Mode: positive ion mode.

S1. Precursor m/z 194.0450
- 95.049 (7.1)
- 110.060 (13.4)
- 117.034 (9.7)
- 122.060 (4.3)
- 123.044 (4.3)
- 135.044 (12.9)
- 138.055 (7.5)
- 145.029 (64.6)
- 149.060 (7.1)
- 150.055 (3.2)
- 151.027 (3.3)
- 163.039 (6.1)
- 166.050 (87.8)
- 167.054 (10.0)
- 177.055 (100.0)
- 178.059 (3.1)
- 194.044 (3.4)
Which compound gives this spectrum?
Fragment formulas: 166.050 C8H8NO3+, 135.044 C8H7O2+, 110.060 C6H8NO+. Ion formula C9H8NO4+; adduct and structure open. May be an in-source fragment. Observed at 112 s.

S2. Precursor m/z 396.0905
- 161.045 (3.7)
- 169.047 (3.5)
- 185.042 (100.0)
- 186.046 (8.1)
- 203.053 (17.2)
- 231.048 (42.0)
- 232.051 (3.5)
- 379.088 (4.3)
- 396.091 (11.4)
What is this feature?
Peaks explained: 231.048 C7H12NaO7+, 203.053 C6H12NaO6+, 185.042 C6H10NaO5+. [M+Na]+ of C15H19NO10; probably DIMBOA + O-Hex, COc1ccc2c(c1)OC(OC1OC(CO)C(O)C(O)C1O)C(=O)N2O or a near isomer. (p = 0.86). Observed at 119 s.
Structure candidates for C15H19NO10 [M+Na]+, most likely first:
DIMBOA + O-Hex, COc1ccc2c(c1)OC(OC1OC(CO)C(O)C(O)C1O)C(=O)N2O (0.86)
other (0.14)

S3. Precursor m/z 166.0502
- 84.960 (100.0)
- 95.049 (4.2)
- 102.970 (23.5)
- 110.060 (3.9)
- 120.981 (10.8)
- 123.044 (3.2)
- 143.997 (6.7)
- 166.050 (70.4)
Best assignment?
Ion formula C8H8NO3+; adduct and structure open. May be an in-source fragment. Much of the strong signal is not assigned to this ion. Observed at 108 s.

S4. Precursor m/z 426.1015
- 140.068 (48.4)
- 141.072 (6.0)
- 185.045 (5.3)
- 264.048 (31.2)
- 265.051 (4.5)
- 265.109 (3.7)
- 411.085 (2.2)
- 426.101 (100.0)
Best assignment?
Best ion formula, uncertain: C16H21NNaO11+. This scan alone may not settle the call. (p = 0.72). Observed at 105 s.

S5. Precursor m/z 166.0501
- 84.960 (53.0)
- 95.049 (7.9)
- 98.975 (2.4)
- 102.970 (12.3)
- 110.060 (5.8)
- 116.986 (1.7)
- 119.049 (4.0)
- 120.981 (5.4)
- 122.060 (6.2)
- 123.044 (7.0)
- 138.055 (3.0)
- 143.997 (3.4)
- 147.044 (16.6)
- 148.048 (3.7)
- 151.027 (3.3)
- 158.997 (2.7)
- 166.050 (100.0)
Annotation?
Assigned ions: 123.044 C7H7O2+, 95.049 C6H7O+. Ion formula C8H8NO3+; adduct and structure open. May be an in-source fragment. Observed at 114 s.

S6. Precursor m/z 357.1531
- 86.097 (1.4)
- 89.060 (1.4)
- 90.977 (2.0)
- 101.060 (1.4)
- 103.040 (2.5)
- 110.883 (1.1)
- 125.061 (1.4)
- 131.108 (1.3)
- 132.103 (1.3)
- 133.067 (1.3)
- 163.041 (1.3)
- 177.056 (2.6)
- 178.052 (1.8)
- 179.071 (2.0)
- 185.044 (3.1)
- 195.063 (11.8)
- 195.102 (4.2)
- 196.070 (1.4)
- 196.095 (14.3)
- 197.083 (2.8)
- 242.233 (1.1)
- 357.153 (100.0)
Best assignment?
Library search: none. Formula: undetermined. Fragments with one fitting formula: 101.060 C5H9O2+, 89.060 C4H9O2+, 86.097 C5H12N+. Observed at 104 s.

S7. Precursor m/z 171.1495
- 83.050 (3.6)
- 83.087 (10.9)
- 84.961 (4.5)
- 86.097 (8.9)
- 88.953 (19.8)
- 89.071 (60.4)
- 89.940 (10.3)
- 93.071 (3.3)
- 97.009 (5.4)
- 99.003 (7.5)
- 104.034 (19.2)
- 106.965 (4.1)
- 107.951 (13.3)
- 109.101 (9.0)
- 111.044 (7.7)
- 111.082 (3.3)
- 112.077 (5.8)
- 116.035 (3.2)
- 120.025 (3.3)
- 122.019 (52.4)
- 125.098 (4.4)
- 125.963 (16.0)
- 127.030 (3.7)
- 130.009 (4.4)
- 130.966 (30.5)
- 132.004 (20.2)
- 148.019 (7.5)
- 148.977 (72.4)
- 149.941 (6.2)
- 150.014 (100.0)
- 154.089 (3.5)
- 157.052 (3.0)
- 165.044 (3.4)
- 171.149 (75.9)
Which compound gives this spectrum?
Best ion formula, uncertain: C9H19N2O+. This spectrum alone may not be enough to confirm it. Much of the strong signal is not assigned to this ion. Observed at 111 s.

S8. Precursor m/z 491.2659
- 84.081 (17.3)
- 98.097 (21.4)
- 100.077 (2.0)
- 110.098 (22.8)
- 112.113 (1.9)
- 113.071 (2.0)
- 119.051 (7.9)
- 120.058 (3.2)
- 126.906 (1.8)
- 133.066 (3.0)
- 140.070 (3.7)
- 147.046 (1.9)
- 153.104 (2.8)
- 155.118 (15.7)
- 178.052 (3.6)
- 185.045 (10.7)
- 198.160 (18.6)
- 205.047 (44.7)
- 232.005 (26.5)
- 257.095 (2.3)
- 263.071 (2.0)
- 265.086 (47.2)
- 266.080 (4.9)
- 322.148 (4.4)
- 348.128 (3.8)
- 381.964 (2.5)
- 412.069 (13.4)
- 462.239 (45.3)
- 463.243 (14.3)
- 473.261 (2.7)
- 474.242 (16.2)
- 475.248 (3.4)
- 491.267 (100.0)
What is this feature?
Fragment formulas: 462.239 C27H32N3O4+, 265.086 C17H13O3+, 98.097 C6H12N+. Likely formula C28H34N4O4 ([M+H]+, ion C28H35N4O4+). (p = 0.89). Observed at 116 s.

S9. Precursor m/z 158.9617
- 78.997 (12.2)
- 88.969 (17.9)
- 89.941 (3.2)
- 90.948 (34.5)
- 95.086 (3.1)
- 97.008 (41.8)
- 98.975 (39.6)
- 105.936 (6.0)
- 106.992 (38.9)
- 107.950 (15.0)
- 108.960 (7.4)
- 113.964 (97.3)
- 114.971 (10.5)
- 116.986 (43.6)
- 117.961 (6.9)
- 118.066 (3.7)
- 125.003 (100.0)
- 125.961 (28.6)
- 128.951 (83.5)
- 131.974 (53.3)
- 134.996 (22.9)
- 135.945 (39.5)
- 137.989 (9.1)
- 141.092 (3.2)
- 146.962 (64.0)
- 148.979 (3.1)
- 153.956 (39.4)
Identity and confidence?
Reads as inorganic or metal-containing ion. (p = 0.80). Observed at 113 s.

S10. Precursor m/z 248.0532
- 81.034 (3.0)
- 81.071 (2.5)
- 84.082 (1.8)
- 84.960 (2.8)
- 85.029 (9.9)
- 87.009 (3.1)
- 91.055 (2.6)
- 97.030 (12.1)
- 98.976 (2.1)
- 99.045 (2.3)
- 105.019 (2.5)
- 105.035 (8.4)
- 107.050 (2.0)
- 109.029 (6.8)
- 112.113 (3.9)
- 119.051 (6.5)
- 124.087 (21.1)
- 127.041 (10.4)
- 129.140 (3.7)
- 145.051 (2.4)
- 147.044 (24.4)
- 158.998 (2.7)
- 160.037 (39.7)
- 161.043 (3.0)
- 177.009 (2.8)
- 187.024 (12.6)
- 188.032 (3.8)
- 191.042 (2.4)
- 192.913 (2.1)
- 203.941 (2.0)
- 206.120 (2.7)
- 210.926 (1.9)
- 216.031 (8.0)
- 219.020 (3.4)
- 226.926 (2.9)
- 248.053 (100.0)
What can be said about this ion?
Likely formula C10H11NO5 ([M+Na]+, ion C10H11NNaO5+). Another ion of the same compound would help confirm this. (p = 0.89). Observed at 111 s.

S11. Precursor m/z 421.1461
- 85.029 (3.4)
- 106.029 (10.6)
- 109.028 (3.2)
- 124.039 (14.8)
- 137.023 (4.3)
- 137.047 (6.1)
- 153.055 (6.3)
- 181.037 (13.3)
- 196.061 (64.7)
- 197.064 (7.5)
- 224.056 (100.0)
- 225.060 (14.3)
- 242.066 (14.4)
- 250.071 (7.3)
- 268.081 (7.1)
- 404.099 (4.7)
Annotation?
Main product ions: 242.066 C10H12NO6+, 224.056 C10H10NO5+, 196.061 C9H10NO4+, 124.039 C6H6NO2+. [M+NH4]+ of C16H21NO11; probably COc1ccc2c(c1OC)OC(OC1OC(CO)C(O)C(O)C1O)C(=O)N2O or a near isomer. (p = 0.71). Observed at 126 s.
Structure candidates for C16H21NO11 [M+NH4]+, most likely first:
COc1ccc2c(c1OC)OC(OC1OC(CO)C(O)C(O)C1O)C(=O)N2O (0.71)
other (0.29)

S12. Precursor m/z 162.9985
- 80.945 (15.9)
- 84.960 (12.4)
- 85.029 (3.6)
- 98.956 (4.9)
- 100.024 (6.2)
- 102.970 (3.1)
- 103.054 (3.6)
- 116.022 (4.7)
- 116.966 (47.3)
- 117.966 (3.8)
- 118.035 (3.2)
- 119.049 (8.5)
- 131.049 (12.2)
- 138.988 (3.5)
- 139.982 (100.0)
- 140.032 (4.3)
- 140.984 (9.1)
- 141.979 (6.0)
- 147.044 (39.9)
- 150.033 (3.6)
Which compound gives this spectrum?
Reads as inorganic or metal-containing ion. (p = 0.80). Observed at 113 s.

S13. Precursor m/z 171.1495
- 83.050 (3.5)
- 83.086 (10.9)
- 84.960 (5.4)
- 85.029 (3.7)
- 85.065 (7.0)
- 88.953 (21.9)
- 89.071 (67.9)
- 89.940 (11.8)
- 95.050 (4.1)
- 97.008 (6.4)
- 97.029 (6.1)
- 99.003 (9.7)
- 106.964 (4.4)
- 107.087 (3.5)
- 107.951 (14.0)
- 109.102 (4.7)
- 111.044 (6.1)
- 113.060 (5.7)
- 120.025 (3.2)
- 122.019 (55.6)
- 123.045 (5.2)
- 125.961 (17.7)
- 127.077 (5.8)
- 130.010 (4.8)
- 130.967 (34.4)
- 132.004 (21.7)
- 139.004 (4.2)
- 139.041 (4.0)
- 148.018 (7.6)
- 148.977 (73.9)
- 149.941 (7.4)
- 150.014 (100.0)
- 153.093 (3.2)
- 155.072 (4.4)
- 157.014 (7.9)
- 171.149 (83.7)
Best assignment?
Best ion formula, uncertain: C9H19N2O+. This spectrum alone may not be enough to confirm it. Much of the strong signal is not assigned to this ion. Observed at 104 s.

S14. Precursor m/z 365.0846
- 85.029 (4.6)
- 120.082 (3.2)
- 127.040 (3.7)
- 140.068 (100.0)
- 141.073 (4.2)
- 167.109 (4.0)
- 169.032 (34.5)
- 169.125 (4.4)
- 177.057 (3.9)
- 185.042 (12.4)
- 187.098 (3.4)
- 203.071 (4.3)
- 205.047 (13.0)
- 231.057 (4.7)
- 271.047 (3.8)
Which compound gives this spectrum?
Best ion formula, uncertain: C15H18NaO9+. Another ion of the same compound would help confirm this. Much of the strong signal is not assigned to this ion. Observed at 113 s.

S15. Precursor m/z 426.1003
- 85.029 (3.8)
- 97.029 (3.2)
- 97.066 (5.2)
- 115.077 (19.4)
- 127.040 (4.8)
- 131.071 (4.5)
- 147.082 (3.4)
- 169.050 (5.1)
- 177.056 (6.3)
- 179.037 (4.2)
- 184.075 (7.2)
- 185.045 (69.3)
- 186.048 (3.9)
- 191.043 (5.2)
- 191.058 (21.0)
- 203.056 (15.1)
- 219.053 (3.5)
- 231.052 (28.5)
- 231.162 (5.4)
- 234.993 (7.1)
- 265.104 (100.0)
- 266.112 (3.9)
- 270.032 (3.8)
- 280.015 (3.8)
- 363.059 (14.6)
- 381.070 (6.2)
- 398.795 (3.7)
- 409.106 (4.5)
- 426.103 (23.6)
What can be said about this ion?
Likely formula C16H21NO11 ([M+Na]+, ion C16H21NNaO11+). This scan alone may not settle the call. (p = 0.88). Observed at 126 s.
Structure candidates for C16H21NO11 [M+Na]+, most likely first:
COc1ccc2c(c1OC)OC(OC1OC(CO)C(O)C(O)C1O)C(=O)N2O (0.38)
COc1ccc2c(c1)OC(O)(C1(O)C(O)OC(CO)C(O)C1O)C(=O)N2OC (0.04)
COc1cc2c(cc1OC)N(O)C(=O)C(OC1OC(CO)C(O)C(O)C1O)O2 (in silico) (0.03)
COc1c(CO)ccc2c1OC(OC1OC(CO)C(O)C(O)C1O)C(=O)N2O (0.03)
other (0.52)

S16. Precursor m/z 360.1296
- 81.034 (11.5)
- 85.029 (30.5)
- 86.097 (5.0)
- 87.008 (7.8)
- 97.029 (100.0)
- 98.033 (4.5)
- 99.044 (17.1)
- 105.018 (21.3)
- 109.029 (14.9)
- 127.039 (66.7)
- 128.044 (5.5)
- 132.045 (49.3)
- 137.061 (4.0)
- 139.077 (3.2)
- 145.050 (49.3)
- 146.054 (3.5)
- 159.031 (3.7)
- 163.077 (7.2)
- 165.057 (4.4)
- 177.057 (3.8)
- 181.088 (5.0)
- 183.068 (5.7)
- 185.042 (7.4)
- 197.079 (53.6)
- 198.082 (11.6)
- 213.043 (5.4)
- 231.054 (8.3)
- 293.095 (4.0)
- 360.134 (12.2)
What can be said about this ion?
Assigned ions: 145.050 C6H9O4+, 127.039 C6H7O3+, 97.029 C5H5O2+. Best ion formula, uncertain: C15H22NO9+. (p = 0.88). Observed at 113 s.

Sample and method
Organism: Zea mays with Bacillus subtilis
Mass spectrometer: Q-Exactive
Preparation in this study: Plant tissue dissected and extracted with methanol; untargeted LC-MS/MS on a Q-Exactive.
Extract: methanol
Material: corn plant tissue
Treatment: Bacillus subtilis inoculation
Project: Corn-Bacillus Interaction V
Keywords: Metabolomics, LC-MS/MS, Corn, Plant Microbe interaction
